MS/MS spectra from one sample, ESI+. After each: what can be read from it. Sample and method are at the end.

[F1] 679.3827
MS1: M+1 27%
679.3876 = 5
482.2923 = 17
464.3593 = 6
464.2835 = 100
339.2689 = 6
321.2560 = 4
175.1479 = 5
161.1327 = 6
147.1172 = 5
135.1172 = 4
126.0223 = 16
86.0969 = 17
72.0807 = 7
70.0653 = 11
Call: C32H59N2O11S+; most likely C32H55NO11S as [M+NH4]+. No structure assigned. tR 719 s. Collision energy 30.

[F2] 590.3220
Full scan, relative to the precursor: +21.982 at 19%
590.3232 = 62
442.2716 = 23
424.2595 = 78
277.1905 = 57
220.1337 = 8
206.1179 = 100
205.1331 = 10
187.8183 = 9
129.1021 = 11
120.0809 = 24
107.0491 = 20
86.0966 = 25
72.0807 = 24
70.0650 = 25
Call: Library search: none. No confident formula. By mass alone: 129.1021 C6H13N2O+, 120.0809 C8H10N+, 107.0491 C7H7O+, 86.0966 C5H12N+, 72.0807 C4H10N+, 70.0650 C4H8N+. Possible markers: 120.0809 (phenylalanine immonium), 86.0966 (leucine or isoleucine immonium), 70.0650 (proline immonium). tR 720 s. Collision energy 30.

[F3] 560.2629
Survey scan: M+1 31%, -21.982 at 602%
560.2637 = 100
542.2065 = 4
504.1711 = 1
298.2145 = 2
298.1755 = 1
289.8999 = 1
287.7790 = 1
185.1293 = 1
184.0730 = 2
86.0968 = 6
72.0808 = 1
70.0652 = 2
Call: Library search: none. No confident formula. By mass alone: 86.0968 C5H12N+, 72.0808 C4H10N+, 70.0652 C4H8N+. Possible markers: 70.0652 (proline immonium). tR 723 s. Collision energy 30.

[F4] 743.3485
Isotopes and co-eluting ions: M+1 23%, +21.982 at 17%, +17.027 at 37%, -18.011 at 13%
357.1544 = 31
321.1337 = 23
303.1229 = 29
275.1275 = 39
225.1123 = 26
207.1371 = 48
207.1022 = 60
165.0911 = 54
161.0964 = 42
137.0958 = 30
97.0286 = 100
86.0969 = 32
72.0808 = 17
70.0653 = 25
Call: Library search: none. No confident formula. By mass alone: 165.0911 C10H13O2+, 137.0958 C9H13O+, 97.0286 C5H5O2+, 86.0969 C5H12N+, 72.0808 C4H10N+, 70.0653 C4H8N+. Possible markers: 86.0969 (leucine or isoleucine immonium), 70.0653 (proline immonium). tR 723 s. Collision energy 30.

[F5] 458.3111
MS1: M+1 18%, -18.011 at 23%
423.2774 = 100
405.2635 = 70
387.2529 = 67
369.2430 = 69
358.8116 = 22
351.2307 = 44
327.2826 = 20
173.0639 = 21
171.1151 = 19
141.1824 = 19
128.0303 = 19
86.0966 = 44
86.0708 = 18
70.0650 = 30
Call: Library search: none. No confident formula. By mass alone: 86.0966 C5H12N+, 70.0650 C4H8N+. Possible markers: 86.0966 (leucine or isoleucine immonium), 70.0650 (proline immonium). tR 723 s. Collision energy 30.

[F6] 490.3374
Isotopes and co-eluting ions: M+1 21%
490.3379 = 100 <C25H48NO8+ precursor>
410.2542 = 11 <C22H36NO6+>
293.2121 = 6
275.2007 = 3
147.1169 = 3 <C11H15+>
144.1022 = 3 <C7H14NO2+>
121.1009 = 3 <C9H13+>
120.0807 = 3 <C8H10N+>
116.0705 = 4 <C5H10NO2+>
109.1010 = 4 <C8H13+>
95.0856 = 4 <C7H11+>
85.0289 = 29 <C4H5O2+>
81.0701 = 3 <C6H9+>
60.0811 = 10 <C3H10N+>
Call: A weak lead: CAR 18:1;O4, C25H47NO8, [M+H]+. Estimated probability 0.85. tR 723 s. Collision energy 30.

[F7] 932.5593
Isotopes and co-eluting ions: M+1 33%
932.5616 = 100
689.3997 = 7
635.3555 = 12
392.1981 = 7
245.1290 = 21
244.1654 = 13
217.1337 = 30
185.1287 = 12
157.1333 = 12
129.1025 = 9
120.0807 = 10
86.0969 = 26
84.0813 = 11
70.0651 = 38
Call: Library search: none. No confident formula. By mass alone: 157.1333 C8H17N2O+, 129.1025 C6H13N2O+, 120.0807 C8H10N+, 86.0969 C5H12N+, 84.0813 C5H10N+, 70.0651 C4H8N+. Possible markers: 120.0807 (phenylalanine immonium), 86.0969 (leucine or isoleucine immonium), 84.0813 (lysine or pipecolate immonium). tR 724 s. Collision energy 30.

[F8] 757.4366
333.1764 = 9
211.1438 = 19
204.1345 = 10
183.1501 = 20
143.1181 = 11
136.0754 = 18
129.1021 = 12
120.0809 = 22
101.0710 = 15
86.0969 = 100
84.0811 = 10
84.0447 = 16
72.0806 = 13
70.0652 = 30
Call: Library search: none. No confident formula. By mass alone: 143.1181 C7H15N2O+, 136.0754 C8H10NO+, 129.1021 C6H13N2O+, 120.0809 C8H10N+, 101.0710 C4H9N2O+, 86.0969 C5H12N+, 84.0811 C5H10N+, 84.0447 C4H6NO+, 72.0806 C4H10N+, 70.0652 C4H8N+. Possible markers: 136.0754 (tyrosine immonium), 120.0809 (phenylalanine immonium), 86.0969 (leucine or isoleucine immonium). The spectrum may be mixed. tR 724 s. Collision energy 30.

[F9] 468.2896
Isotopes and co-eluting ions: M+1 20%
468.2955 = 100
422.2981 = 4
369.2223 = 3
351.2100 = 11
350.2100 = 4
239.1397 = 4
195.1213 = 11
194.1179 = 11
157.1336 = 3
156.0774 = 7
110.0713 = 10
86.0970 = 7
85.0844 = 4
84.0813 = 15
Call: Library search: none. Ranked ion formulas (unconfirmed): C24H42N3O4S+, score 0.50. By mass alone: 157.1336 C8H17N2O+, 110.0713 C5H8N3+, 86.0970 C5H12N+, 84.0813 C5H10N+. Possible markers: 110.0713 (histidine immonium), 86.0970 (leucine or isoleucine immonium), 84.0813 (lysine or pipecolate immonium). tR 725 s. Collision energy 30.

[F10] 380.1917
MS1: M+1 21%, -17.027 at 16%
365.0519 = 3
277.1278 = 15 <C12H21O7+>
260.9591 = 3
259.1186 = 22 <C12H19O6+>
191.0913 = 11 <C8H15O5+>
173.0811 = 22 <C8H13O4+>
156.0340 = 3
155.0704 = 32 <C8H11O3+>
105.0546 = 6 <C4H9O3+>
87.0445 = 36 <C4H7O2+>
72.0806 = 4
69.0336 = 100 <C4H5O+>
67.0879 = 2
53.9444 = 2
Call: Likely CC(O)CC(=O)OC(C)CC(=O)OC(C)CC(=O)OC(C)CC(=O)O (C16H26O9, [M+NH4]+). Likely class: Carboxylic acids and derivatives. Estimated probability 0.78. tR 725 s. Collision energy 30.
Ranked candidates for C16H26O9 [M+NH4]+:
  CC(O)CC(=O)OC(C)CC(=O)OC(C)CC(=O)OC(C)CC(=O)O 78%
  none of these 22%

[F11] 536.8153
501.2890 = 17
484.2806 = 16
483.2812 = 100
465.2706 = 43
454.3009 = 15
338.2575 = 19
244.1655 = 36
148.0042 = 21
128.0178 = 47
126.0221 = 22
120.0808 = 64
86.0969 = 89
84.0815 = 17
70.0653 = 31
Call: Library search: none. No confident formula. By mass alone: 120.0808 C8H10N+, 86.0969 C5H12N+, 70.0653 C4H8N+. Possible markers: 120.0808 (phenylalanine immonium), 86.0969 (leucine or isoleucine immonium), 70.0653 (proline immonium). The spectrum may be mixed. tR 725 s. Collision energy 30.

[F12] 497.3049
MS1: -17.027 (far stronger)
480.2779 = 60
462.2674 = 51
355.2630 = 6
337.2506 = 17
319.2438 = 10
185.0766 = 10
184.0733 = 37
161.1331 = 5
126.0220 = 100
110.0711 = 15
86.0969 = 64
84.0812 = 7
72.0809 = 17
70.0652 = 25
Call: Likely the lipid PC 15:0 (C23H46NO8P, [M+H]+). What was isolated is the M+1 isotope of that ion. Estimated probability 0.78. tR 727 s. Collision energy 30.

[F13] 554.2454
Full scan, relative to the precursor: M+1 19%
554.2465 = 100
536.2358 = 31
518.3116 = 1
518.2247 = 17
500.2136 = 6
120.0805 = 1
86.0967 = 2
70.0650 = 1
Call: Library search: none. Ranked ion formulas (unconfirmed): C23H40NO14+, score 0.72; C34H37NO4P+, score 0.09. If right, neutral C23H39NO14, [M+H]+. Assuming C23H40NO14+: main product ions: 536.2358 C23H38NO13+, 518.2247 C23H36NO12+, 500.2136 C23H34NO11+, 86.0967 C5H12N+, 70.0650 C4H8N+. Precursor loses H2O to 536.2358, 2 H2O to 518.2247, 3 H2O to 500.2136. tR 728 s. Collision energy 30.

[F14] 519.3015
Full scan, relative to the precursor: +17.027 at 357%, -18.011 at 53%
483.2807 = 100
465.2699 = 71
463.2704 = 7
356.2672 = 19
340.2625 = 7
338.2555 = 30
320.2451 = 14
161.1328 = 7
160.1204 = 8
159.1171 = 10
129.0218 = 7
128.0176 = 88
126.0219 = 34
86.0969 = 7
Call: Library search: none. No confident formula. Precursor loses 2 H2O to 483.2807, 3 H2O to 465.2699. By mass alone: 161.1328 C12H17+, 159.1171 C12H15+, 86.0969 C5H12N+. tR 728 s. Collision energy 30.

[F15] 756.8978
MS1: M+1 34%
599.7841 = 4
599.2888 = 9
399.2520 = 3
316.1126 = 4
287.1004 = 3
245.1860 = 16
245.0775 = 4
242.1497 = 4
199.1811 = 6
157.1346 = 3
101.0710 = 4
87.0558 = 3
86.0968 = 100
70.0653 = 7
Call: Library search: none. No confident formula. By mass alone: 86.0968 C5H12N+, 70.0653 C4H8N+. Possible markers: 86.0968 (leucine or isoleucine immonium). tR 728 s. Collision energy 30.

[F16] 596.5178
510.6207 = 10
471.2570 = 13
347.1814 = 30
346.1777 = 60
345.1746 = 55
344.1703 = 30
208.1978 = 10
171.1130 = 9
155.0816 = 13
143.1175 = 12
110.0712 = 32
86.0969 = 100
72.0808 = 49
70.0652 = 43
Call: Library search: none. No confident formula. By mass alone: 171.1130 C8H15N2O2+, 155.0816 C7H11N2O2+, 143.1175 C7H15N2O+, 110.0712 C5H8N3+, 86.0969 C5H12N+, 72.0808 C4H10N+, 70.0652 C4H8N+. Possible markers: 110.0712 (histidine immonium), 86.0969 (leucine or isoleucine immonium), 70.0652 (proline immonium). The spectrum may be mixed. tR 729 s. Collision energy 30.

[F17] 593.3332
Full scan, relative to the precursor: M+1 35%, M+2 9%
593.3337 = 100 <C33H45N4O6+ precursor>
469.2574 = 9
468.2494 = 13 <C26H34N3O5+>
344.1731 = 85 <C19H24N2O4+•>
343.1652 = 42 <C19H23N2O4+>
285.1600 = 6 <C17H21N2O2+>
271.1451 = 3
65.9228 = 3
Call: C33H45N4O6+; most likely C33H44N4O6 as [M+H]+. No structure assigned. Likely class: Tetrapyrroles and derivatives. Estimated probability 0.73. tR 729 s. Collision energy 30.
Ranked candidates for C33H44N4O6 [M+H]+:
  CCC1=C(C)C(Cc2[nH]c(C=C3N=C(CC4NC(=O)C(C)C4CC)C(C)=C3CCC(=O)O)c(CCC(=O)O)c2C)NC1=O (in silico) 16%
  none of these 84%

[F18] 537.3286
537.3247 = 6 <C25H50N2O8P+ precursor>
502.2928 = 15 <C25H45NO7P+>
484.2810 = 100 <C25H43NO6P+>
482.2776 = 6
466.2701 = 37
338.2602 = 6
337.2534 = 7 <C24H33O+>
321.2491 = 9
208.2598 = 15
128.0173 = 31
126.0217 = 7
120.0807 = 8 <C8H10N+>
86.0970 = 10 <C5H12N+>
70.0654 = 9 <C4H8N+>
Call: Best ion formula, uncertain: C25H50N2O8P+. This ion alone may not settle the call. Estimated probability 0.69. tR 729 s. Collision energy 30.

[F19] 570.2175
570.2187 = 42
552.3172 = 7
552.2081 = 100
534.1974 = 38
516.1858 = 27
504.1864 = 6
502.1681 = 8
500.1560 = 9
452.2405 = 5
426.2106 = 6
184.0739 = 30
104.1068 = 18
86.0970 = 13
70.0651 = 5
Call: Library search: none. No confident formula. Precursor loses H2O to 552.2081, 2 H2O to 534.1974, 3 H2O to 516.1858. By mass alone: 104.1068 C5H14NO+, 86.0970 C5H12N+, 70.0651 C4H8N+. Possible markers: 104.1068 (choline). tR 729 s. Collision energy 30.

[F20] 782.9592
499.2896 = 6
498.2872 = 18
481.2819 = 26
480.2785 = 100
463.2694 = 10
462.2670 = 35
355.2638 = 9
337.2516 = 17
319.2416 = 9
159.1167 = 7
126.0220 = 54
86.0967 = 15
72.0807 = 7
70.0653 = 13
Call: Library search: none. No confident formula. By mass alone: 159.1167 C12H15+, 86.0967 C5H12N+, 72.0807 C4H10N+, 70.0653 C4H8N+. The spectrum may be mixed. tR 730 s. Collision energy 30.

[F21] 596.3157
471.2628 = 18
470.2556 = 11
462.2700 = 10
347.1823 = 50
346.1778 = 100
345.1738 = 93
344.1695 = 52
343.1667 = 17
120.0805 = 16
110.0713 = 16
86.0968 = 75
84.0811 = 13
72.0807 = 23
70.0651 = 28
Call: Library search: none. No confident formula. By mass alone: 120.0805 C8H10N+, 110.0713 C5H8N3+, 86.0968 C5H12N+, 84.0811 C5H10N+, 72.0807 C4H10N+, 70.0651 C4H8N+. Possible markers: 120.0805 (phenylalanine immonium), 110.0713 (histidine immonium), 86.0968 (leucine or isoleucine immonium). tR 730 s. Collision energy 30.

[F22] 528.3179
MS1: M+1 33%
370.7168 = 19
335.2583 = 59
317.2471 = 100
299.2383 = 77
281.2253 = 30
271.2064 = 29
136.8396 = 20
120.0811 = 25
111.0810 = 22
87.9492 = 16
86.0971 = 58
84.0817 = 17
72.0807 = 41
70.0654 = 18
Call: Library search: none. No confident formula. By mass alone: 120.0811 C8H10N+, 111.0810 C7H11O+, 72.0807 C4H10N+, 70.0654 C4H8N+. Possible markers: 120.0811 (phenylalanine immonium), 70.0654 (proline immonium). tR 733 s. Collision energy 30.

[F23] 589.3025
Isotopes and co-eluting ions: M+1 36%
589.3022 = 46 <C33H41N4O6+ precursor>
467.2410 = 3
465.2259 = 3
464.2180 = 4 <C26H30N3O5+>
343.1650 = 100 <C19H23N2O4+>
164.0706 = 2
Call: Tentatively C=CC1=C(C)C(CC2=NC(=Cc3[nH]c(CC4NC(=O)C(C)=C4CC)c(C)c3CCC(=O)O)C(CCC(=O)O)=C2C)NC1=O (C33H40N4O6, [M+H]+). Likely class: Tetrapyrroles and derivatives. Estimated probability 0.61. tR 735 s. Collision energy 30.
Ranked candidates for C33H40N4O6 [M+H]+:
  C=CC1=C(C)C(CC2=NC(=Cc3[nH]c(CC4NC(=O)C(C)=C4CC)c(C)c3CCC(=O)O)C(CCC(=O)O)=C2C)NC1=O 61%
  none of these 39%

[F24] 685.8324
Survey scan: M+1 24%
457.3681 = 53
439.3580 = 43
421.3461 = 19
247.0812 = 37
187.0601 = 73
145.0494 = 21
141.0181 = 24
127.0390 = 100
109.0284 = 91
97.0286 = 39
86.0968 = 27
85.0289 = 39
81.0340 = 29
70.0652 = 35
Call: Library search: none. No confident formula. By mass alone: 145.0494 C6H9O4+, 141.0181 C6H5O4+, 127.0390 C6H7O3+, 109.0284 C6H5O2+, 97.0286 C5H5O2+, 86.0968 C5H12N+, 85.0289 C4H5O2+, 81.0340 C5H5O+, 70.0652 C4H8N+. Possible markers: 86.0968 (leucine or isoleucine immonium), 70.0652 (proline immonium). tR 736 s. Collision energy 30.

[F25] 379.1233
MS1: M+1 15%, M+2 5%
247.0812 = 19 <C10H15O7+>
229.0705 = 17 <C10H13O6+>
223.0602 = 15
202.1228 = 12
187.0604 = 65 <C8H11O5+>
169.0497 = 19 <C8H9O4+>
127.0390 = 97 <C6H7O3+>
109.0284 = 100 <C6H5O2+>
99.0440 = 12 <C5H7O2+>
97.0286 = 39 <C5H5O2+>
85.0289 = 13 <C4H5O2+>
81.0340 = 30 <C5H5O+>
69.0336 = 14 <C4H5O+>
53.0389 = 18 <C4H5+>
Call: C15H23O11+; most likely C15H22O11 as [M+H]+. No structure assigned. Estimated probability 0.84. tR 737 s. Collision energy 30.

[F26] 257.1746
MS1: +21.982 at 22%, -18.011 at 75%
239.1627 = 60
221.1538 = 100 <C14H21O2+>
193.1588 = 79 <C13H21O+>
149.9397 = 12
127.1129 = 17
125.0604 = 13 <C7H9O2+>
97.0648 = 20 <C6H9O+>
83.0495 = 11 <C5H7O+>
81.1102 = 11
71.0855 = 12 <C5H11+>
69.0699 = 11 <C5H9+>
57.0703 = 11 <C4H9+>
Call: C14H25O4+; most likely C14H24O4 as [M+H]+. No structure assigned. Estimated probability 0.89. tR 739 s. Collision energy 30.

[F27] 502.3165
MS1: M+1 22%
502.3175 = 100 <C29H44NO6+ precursor>
484.3086 = 2
440.3185 = 2
439.7236 = 1
422.3049 = 2 <C28H40NO2+>
173.1329 = 1 <C13H17+>
161.1322 = 2 <C12H17+>
148.0041 = 3
147.1169 = 3 <C11H15+>
141.8355 = 1
119.0853 = 1 <C9H11+>
109.0895 = 2
86.0966 = 4 <C5H12N+>
70.0652 = 2 <C4H8N+>
Call: Best ion formula, uncertain: C29H44NO6+. This scan alone may not settle the call. Estimated probability 0.76. tR 740 s. Collision energy 30.
Ranked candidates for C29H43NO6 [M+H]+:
  Delaminomycin A, CCC(O)C(C)C=CC=CC(O)CC1C=CC2CC(C)CC(C)C2C1(C)C(O)=C1C(=O)NC(O)C1=O 10%
  C=C1CCC2C(C)(COC(C)=O)C(OC(C)=O)CCC2(C)C1CC(NC1CCCC1)C1=CCOC1=O 3%
  none of these 87%

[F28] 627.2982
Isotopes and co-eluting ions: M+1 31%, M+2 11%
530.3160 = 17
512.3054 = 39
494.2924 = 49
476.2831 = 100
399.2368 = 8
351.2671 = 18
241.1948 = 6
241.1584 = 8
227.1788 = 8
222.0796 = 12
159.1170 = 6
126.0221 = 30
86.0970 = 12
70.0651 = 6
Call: C27H51N2O10S2+; most likely C27H47NO10S2 as [M+NH4]+. No structure assigned. tR 740 s. Collision energy 30.

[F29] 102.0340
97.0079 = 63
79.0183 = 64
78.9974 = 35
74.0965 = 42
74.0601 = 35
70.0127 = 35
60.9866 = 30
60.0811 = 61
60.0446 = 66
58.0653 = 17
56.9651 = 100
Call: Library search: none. No confident formula. The spectrum may be mixed. tR 741 s. Collision energy 30.

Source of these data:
Mass spectrometer: Thermo Q Exactive Orbitrap
Run type: pooled QC
This injection: chromatography: Reversed phase; Thermo Hypersil GOLD aQ (100 x 2.1mm,1.9um); material: Feces
Data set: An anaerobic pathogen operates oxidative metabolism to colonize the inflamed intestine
